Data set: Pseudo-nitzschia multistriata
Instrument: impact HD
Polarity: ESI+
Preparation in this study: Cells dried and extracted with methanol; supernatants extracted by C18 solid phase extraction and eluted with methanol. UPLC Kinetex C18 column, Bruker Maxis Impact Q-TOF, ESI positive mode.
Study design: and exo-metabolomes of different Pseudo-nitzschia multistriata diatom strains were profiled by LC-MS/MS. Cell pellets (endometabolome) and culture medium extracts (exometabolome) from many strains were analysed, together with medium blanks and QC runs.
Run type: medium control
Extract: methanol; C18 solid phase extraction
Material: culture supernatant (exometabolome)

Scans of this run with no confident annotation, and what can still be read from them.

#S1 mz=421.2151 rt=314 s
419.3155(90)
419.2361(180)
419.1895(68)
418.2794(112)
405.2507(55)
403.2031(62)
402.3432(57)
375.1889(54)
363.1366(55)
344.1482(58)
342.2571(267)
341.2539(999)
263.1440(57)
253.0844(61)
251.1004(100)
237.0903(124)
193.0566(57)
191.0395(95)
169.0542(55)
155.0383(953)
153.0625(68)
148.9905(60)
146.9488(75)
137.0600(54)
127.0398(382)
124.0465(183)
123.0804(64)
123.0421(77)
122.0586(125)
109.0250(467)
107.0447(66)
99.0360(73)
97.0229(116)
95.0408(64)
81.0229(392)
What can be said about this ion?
Fragments with one fitting formula: 137.0600 C8H9O2+, 123.0804 C8H11O+. No formula scored well. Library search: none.

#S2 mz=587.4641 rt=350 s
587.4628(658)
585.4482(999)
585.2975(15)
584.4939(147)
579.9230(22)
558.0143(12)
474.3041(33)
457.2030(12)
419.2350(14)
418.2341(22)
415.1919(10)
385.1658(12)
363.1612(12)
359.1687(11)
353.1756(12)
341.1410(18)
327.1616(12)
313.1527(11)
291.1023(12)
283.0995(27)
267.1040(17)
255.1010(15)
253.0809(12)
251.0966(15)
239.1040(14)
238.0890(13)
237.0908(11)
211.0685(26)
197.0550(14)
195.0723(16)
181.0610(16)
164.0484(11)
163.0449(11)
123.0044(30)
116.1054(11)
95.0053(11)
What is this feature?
Candidate ion formulas, none certain: C32H63N2O7+ (score 0.18, explains 44%). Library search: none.

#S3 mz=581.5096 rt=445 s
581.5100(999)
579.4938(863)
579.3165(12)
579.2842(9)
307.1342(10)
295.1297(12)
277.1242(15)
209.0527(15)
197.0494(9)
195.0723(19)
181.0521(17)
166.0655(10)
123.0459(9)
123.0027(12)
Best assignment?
Candidate ion formulas, none certain: C43H65+ (score 0.55, explains 41%). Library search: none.
